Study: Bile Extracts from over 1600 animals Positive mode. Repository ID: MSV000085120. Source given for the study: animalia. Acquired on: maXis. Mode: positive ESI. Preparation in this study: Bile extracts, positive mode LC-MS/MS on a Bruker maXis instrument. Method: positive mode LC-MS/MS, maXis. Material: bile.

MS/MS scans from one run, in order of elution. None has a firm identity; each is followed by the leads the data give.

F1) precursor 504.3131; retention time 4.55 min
199.149 <100> "C15H19+"; 213.162 <71> "C16H21+"; 159.116 <68> "C12H15+"; 161.134 <54>; 126.023 <44> "C2H8NO3S+"; 145.103 <43> "C8H17S+"; 171.119 <40> "C10H19S+"; 379.299 <38>; 250.110 <37> "C10H20NO4S+"; 504.311 <37> "C29H46NO4S+ precursor"; 241.191 <34>; 185.134 <32> "C11H21S+"; 175.148 <30> "C13H19+"; 255.205 <28>
Annotation: Tentative composition C29H46NO4S+.

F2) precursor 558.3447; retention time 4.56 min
504.314 <100> "C29H46NO4S+ (3 H2O lost)"; 379.298 <50> "C27H39O+"; 199.147 <49> "C15H19+"; 505.314 <45> "C26H49O7S+ (C3H3N lost)"; 250.110 <40> "C10H20NO4S+"; 213.163 <39> "C16H21+"; 159.119 <36> "C9H19S+"; 161.134 <33> "C12H17+"; 377.284 <33>; 395.292 <32> "C27H39O2+"; 145.101 <30> "C11H13+"; 126.023 <29> "C2H8NO3S+"; 255.209 <25> "C19H27+"; 185.133 <23> "C14H17+"
Annotation: [M+H]+ of C29H51NO7S; a weak lead is CC(CCCC(C)C1CCC2C3C(O)CC4CC(O)CCC4(C)C3CC(O)C12C)C(=O)NCCS(=O)(=O)O or something close to it.
Structure candidates for C29H51NO7S [M+H]+, most likely first: CC(CCCC(C)C1CCC2C3C(O)CC4CC(O)CCC4(C)C3CC(O)C12C)C(=O)NCCS(=O)(=O)O (0.44); none of these (0.56)

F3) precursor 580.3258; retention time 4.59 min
148.005 <100> "C4H6NO3S+"; 560.301 <29>; 542.293 <27>; 526.297 <22>; 578.312 <21>; 417.280 <18>; 543.288 <13>; 435.302 <10>; 561.312 <9>; 544.288 <8>; 453.299 <8>; 452.300 <6>; 454.293 <6>; 418.282 <5>
Annotation: Ion C29H51NNaO7S+, likely [M+Na]+ of C29H51NO7S; structure open. A better scan would help confirm this.
Structure candidates for C29H51NO7S [M+Na]+, most likely first: CC(CCCC(C)C1CCC2C3C(O)CC4CC(O)CCC4(C)C3CC(O)C12C)C(=O)NCCS(=O)(=O)O (0.13); CC(CCCC(C)C1CCC2C3C(O)CC4CC(O)CC(O)C4(C)C3CCC12C)C(=O)NCCS(=O)(=O)O (0.04); none of these (0.83)

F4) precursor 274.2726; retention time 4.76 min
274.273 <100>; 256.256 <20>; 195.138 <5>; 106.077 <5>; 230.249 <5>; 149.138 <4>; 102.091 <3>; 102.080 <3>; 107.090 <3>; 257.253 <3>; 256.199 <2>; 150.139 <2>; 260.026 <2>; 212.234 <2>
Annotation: Tentative composition C16H36NO2+. A better scan would help confirm this.

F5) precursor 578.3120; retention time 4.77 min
148.005 <100> "C4H6NO3S+"; 538.247 <50>; 524.282 <25>; 578.313 <24> "C29H49NNaO7S+ precursor"; 556.266 <19>; 538.189 <15>; 560.303 <15> "C29H47NNaO6S+ (H2O lost)"; 453.286 <14>; 542.276 <14>; 250.179 <11>; 539.260 <11>; 173.136 <10> "C10H21S+"; 525.289 <10>; 561.312 <10>
Annotation: Ion C29H49NNaO7S+, likely [M+Na]+ of C29H49NO7S; structure open. Class: Steroids and steroid derivatives. A better scan would help confirm this.
Structure candidates for C29H49NO7S [M+Na]+, most likely first: CC(=CCCC(C)C1CCC2C3C(O)CC4CC(O)CCC4(C)C3CC(O)C12C)C(=O)NCCS(=O)(=O)O (in silico) (0.11); none of these (0.89)

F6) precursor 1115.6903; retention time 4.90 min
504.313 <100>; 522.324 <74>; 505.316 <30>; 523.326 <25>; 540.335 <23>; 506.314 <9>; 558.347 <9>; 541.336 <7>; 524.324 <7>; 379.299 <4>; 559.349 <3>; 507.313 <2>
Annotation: Ion formula C58H103N2O14S2+; adduct and structure open.

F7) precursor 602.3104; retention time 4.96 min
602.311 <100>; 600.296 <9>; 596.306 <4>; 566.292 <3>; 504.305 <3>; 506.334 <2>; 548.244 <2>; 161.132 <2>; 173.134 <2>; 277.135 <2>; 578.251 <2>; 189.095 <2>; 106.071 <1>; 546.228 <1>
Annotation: Mass differences fit 2 H2O to 566.292.

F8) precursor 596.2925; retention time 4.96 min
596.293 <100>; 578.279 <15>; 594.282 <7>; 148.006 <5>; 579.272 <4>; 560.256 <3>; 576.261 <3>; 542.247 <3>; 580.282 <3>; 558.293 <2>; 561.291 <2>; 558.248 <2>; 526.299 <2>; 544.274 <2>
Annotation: Mass differences fit H2O to 578.279. Candidate ion formulas, none certain: C28H48NNaO9P+ (score 0.16, explains 66%).

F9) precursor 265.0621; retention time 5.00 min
189.032 <100> "C7H10O4P+ (C6H4 lost)"; 265.061 <64> "C13H14O4P+ precursor"; 152.060 <24>; 153.069 <17> "C12H9+"; 233.032 <13>; 171.022 <12>; 190.036 <8>; 159.024 <7>; 215.025 <7>; 165.066 <6>; 160.027 <5>; 168.055 <4>; 154.072 <4>; 103.060 <4>
Annotation: [M+H]+ of C13H13O4P; best candidate, uncertain: methyl diphenyl phosphate, COP(=O)(Oc1ccccc1)Oc1ccccc1.
Structure candidates for C13H13O4P [M+H]+, most likely first: methyl diphenyl phosphate, COP(=O)(Oc1ccccc1)Oc1ccccc1 (0.68); none of these (0.32)

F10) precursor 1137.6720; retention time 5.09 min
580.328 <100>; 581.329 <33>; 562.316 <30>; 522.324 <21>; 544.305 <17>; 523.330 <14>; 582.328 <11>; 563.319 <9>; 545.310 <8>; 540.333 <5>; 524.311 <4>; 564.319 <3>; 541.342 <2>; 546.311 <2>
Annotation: Tentative composition C58H102N2NaO14S2+. Some main peaks are unassigned, so the spectrum may be mixed.

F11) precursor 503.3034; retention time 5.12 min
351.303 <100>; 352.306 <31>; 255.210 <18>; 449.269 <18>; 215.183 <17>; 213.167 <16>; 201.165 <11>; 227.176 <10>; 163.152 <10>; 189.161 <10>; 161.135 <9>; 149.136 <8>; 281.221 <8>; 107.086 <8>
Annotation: Ion C26H47O7S+, likely [M+H]+ of C26H46O7S; structure open. Some main peaks are unassigned, so the spectrum may be mixed.

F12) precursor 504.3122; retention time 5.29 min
148.004 <100> "C2H7NNaO3S+"; 488.279 <45> "C26H43NNaO4S+ (CH4 lost)"; 215.181 <10> "C13H27S+"; 489.276 <10>; 201.163 <9> "C15H21+"; 126.024 <8>; 250.109 <8>; 255.212 <5>; 175.146 <5>; 208.062 <5> "C7H14NO4S+"; 145.097 <5>; 173.130 <5>; 149.135 <5>; 163.156 <5>
Annotation: Tentative composition C27H47NNaO4S+.
Structure candidates for C27H47NO4S [M+Na]+, most likely first: CC1CC2CCCCC2(C)C2CCC3(C)C(C(C)CCC(=O)NCCS(=O)(=O)O)CCC3C12 (0.34); none of these (0.66)

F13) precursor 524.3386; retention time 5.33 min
201.165 <100> "C15H21+"; 506.327 <97> "C29H48NO4S+ (H2O lost)"; 215.179 <77> "C16H23+"; 381.313 <77> "C27H41O+"; 126.023 <58> "C2H8NO3S+"; 250.110 <44> "C10H20NO4S+"; 175.148 <39> "C13H19+"; 161.133 <38> "C12H17+"; 189.164 <34> "C14H21+"; 147.118 <30> "C11H15+"; 133.102 <29> "C10H13+"; 507.331 <28>; 243.211 <28>; 149.133 <27> "C11H17+"
Annotation: [M+H-H2O]+ of C29H51NO6S; a weak lead is 3alpha,7alpha-dihydroxy-5beta-cholestan-26-oyl taurine, CC(CCCC(C)C1CCC2C3C(O)CC4CC(O)CCC4(C)C3CCC12C)C(=O)NCCS(=O)(=O)O or something close to it.
Structure candidates for C29H51NO6S [M+H-H2O]+, most likely first: 3alpha,7alpha-dihydroxy-5beta-cholestan-26-oyl taurine, CC(CCCC(C)C1CCC2C3C(O)CC4CC(O)CCC4(C)C3CCC12C)C(=O)NCCS(=O)(=O)O (0.41); none of these (0.59)

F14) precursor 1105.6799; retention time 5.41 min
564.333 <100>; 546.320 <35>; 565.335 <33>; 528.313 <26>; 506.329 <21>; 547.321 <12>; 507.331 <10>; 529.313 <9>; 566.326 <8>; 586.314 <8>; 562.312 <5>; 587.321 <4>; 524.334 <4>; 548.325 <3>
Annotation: Tentative composition C58H102N2NaO12S2+. Some main peaks are unassigned, so the spectrum may be mixed.

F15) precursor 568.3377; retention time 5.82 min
184.074 <100>; 104.111 <26>; 566.278 <13>; 507.265 <9>; 566.243 <7>; 183.121 <6>; 104.070 <6> "C4H10NO2+"; 565.278 <6>; 148.002 <5>; 529.321 <5>; 115.044 <5>; 95.087 <4>; 171.114 <4>; 125.005 <4>
Annotation: Likely the lipid LPC 22:6 (C30H50NO7P, [M+H]+).

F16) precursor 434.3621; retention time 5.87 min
201.164 <100> "C15H21+"; 398.340 <76> "C27H44NO+ (2 H2O lost)"; 175.151 <69>; 381.311 <69> "C27H41O+ (2 H2O + NH3 lost)"; 215.178 <56> "C16H23+"; 133.103 <49>; 189.163 <47> "C14H21+"; 161.134 <46>; 142.124 <46>; 149.132 <43> "C11H17+"; 147.118 <38> "C11H15+"; 135.118 <37> "C10H15+"; 159.116 <36> "C12H15+"; 95.087 <35> "C7H11+"
Annotation: Ion C27H48NO3+, likely [M+H]+ of C27H47NO3; structure open.
Structure candidates for C27H47NO3 [M+H]+, most likely first: CC(CCCC(C)C1CCC2C3C(O)CC4CC(O)CCC4(C)C3CCC12C)C(N)=O (in silico) (0.13); none of these (0.87)

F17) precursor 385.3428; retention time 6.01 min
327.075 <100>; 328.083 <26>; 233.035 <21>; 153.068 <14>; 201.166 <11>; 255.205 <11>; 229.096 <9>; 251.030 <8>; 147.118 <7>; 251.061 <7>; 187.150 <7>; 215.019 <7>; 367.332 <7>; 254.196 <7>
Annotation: Tentative composition C27H45O+. A better scan would help confirm this. Some main peaks are unassigned, so the spectrum may be mixed.

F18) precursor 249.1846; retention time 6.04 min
193.123 <100> "C12H17O2+ (C4H8 lost)"; 137.061 <21> "C8H9O2+"; 194.129 <17>; 193.075 <7>; 138.068 <6>
Annotation: Likely 3',5'-Bis(tert-butyl)-4'-hydroxyacetophenone, CC(=O)c1cc(C(C)(C)C)c(O)c(C(C)(C)C)c1 (C16H24O2, [M+H]+).
Structure candidates for C16H24O2 [M+H]+, most likely first: 3',5'-Bis(tert-butyl)-4'-hydroxyacetophenone, CC(=O)c1cc(C(C)(C)C)c(O)c(C(C)(C)C)c1 (0.86); 1-(3,5-dibutyl-4-hydroxyphenyl)ethanone, CCCCc1cc(C(C)=O)cc(CCCC)c1O (0.04); none of these (0.10)

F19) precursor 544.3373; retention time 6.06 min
485.262 <100> "C25H42O7P+ (C3H9N lost)"; 142.941 <82>; 146.983 <38> "C4H4O4P+"; 184.076 <34> "C12H10NO+"; 339.286 <32> "C21H39O3+"; 104.109 <26>; 486.261 <21> "C24H41NO7P+ (C4H10 lost)"; 544.336 <17> "C28H51NO7P+ precursor"; 506.313 <17>; 148.002 <15>; 161.138 <14>; 203.174 <12>; 175.144 <11>; 340.299 <8> "C24H38N+"
Annotation: A weak lead: LPC 20:4, C28H50NO7P, [M+H]+.

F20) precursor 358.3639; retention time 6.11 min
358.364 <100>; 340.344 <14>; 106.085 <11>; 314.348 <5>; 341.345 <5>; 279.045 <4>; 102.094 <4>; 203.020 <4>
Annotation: Ion formula C22H48NO2+; adduct and structure open. A better scan would help confirm this.

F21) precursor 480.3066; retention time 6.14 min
308.296 <100> "C20H38NO+"; 309.294 <23>; 184.077 <15> "C12H10NO+"; 299.066 <7>; 310.285 <4>; 224.106 <4>; 339.278 <4>; 105.069 <4>; 245.113 <4>; 180.038 <3>; 181.030 <3>; 225.051 <3>; 308.204 <3>; 163.023 <3>
Annotation: [M+H]+ of C23H46NO7P; a weak lead is GP-NAE 18:1, CCCCCCCCC=CCCCCCCCC(=O)NCCOP(=O)(O)OCC(O)CO or something close to it.
Structure candidates for C23H46NO7P [M+H]+, most likely first: GP-NAE 18:1, CCCCCCCCC=CCCCCCCCC(=O)NCCOP(=O)(O)OCC(O)CO (0.57); none of these (0.43)

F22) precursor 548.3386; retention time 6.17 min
148.004 <100> "C2H7NNaO3S+"; 530.326 <66> "C29H49NNaO4S+ (H2O lost)"; 184.074 <24> "C10H11NNaO+"; 531.337 <17>; 149.004 <7>; 532.340 <6>; 486.251 <6>; 321.984 <5>; 149.997 <5> "C5H5NNaOS+"; 545.279 <5>; 161.026 <5> "C6H9O3S+"; 313.269 <4>; 104.103 <4>; 142.942 <4> "C2NaO4S+"
Annotation: Ion C29H51NNaO5S+, likely [M+Na]+ of C29H51NO5S; structure open.
Structure candidates for C29H51NO5S [M+Na]+, most likely first: CC(CCCC(C)C1CCC2C3CCC4CC(O)CCC4(C)C3CCC12C)C(=O)NCCS(=O)(=O)O (in silico) (0.12); CCC1CC2C3CCC(C(C)CC(C)C(=O)NCCS(=O)(=O)O)C3(C)CCC2C2(C)CCC(O)CC12 (0.08); none of these (0.80)

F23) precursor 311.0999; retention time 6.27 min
279.073 <100> "C14H10F3N2O+ (CH4O lost)"; 149.024 <22>; 311.100 <21> "C15H14F3N2O2+ precursor"; 280.078 <20>; 259.070 <9> "C11H10F3N2O2+ (C4H4 lost)"; 264.054 <8>; 239.065 <4>; 210.079 <3>; 291.094 <3>; 281.061 <3>; 278.993 <2>
Annotation: [M+H]+ of C15H13F3N2O2; best candidate, uncertain: COC(=O)c1cccnc1Nc1cccc(C(F)(F)F)c1C.
Structure candidates for C15H13F3N2O2 [M+H]+, most likely first: COC(=O)c1cccnc1Nc1cccc(C(F)(F)F)c1C (0.53); none of these (0.47)

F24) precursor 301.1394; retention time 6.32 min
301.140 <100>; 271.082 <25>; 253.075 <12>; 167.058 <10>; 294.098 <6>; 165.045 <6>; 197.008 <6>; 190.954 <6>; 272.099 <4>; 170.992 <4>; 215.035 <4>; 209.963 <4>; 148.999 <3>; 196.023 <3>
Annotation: Tentative composition C16H22NaO4+. A better scan would help confirm this.

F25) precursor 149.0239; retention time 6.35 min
149.024 <100> "C8H5O3+ precursor"; 121.029 <69> "C7H5O2+ (CO lost)"; 111.043 <8>; 122.029 <7>; 111.021 <6>; 103.037 <6>; 109.036 <6>
Annotation: Ion formula C8H5O3+; adduct and structure open. A better scan would help confirm this.

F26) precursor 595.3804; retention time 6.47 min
595.381 <100> "C31H56NaO9+ precursor"; 301.140 <78>; 302.147 <16>; 315.192 <7> "C18H28NaO3+"; 315.144 <3>; 319.219 <3>; 317.216 <2>; 509.275 <2>; 226.953 <2>; 327.318 <2>; 264.273 <2>; 319.112 <2>; 303.143 <2>; 262.925 <2>
Annotation: [M+Na]+ of C31H56O9; a weak lead is CCCCCCCCCc1ccc(OCCOCCOCCOCCOCCOCCOCCOCCO)cc1 or something close to it. This ion alone may not settle the call.

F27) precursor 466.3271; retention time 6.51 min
294.316 <100> "C20H40N+"; 295.314 <35>; 312.320 <26>; 463.301 <17>; 155.009 <12> "C3H8O5P+"; 464.307 <11>; 466.325 <11> "C23H49NO6P+ precursor"; 392.297 <7>; 448.310 <7>; 313.329 <6>; 313.302 <5>; 98.980 <4>; 297.253 <4>; 294.224 <4>
Annotation: A weak lead: LPE O-18:1, C23H48NO6P, [M+H]+. A better scan would help confirm this.

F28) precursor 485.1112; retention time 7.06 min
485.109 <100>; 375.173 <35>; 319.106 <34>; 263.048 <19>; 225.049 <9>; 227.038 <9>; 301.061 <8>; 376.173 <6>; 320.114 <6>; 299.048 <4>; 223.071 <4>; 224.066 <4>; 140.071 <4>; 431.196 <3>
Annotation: Ion formula C23H21F3N2NaO3S+; adduct and structure open. This ion alone may not settle the call.

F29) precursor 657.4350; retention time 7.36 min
267.123 <100> "C14H19O5+"; 323.183 <72> "C18H27O5+"; 415.170 <18>; 163.112 <17> "C11H15O+"; 471.234 <12> "C27H35O7+"; 268.127 <12>; 324.189 <12>; 527.296 <10> "C31H43O7+"; 219.175 <10> "C15H23O+"; 433.175 <8>; 149.059 <8> "C9H9O2+"; 416.181 <7>; 472.237 <7>; 161.085 <6>
Annotation: [M+H]+ of C39H60O8; best candidate, uncertain: CC(C)(C)c1cc(CCC(=O)OCC(CO)(CO)COC(=O)CCc2cc(C(C)(C)C)c(O)c(C(C)(C)C)c2)cc(C(C)(C)C)c1O.
Structure candidates for C39H60O8 [M+H]+, most likely first: CC(C)(C)c1cc(CCC(=O)OCC(CO)(CO)COC(=O)CCc2cc(C(C)(C)C)c(O)c(C(C)(C)C)c2)cc(C(C)(C)C)c1O (0.63); CC(C)(C)c1cc(CCC(=O)OCC(C)(COC(=O)CCc2cc(C(C)(C)C)c(O)c(C(C)(C)C)c2)C(O)O)cc(C(C)(C)C)c1O (0.07); none of these (0.30)
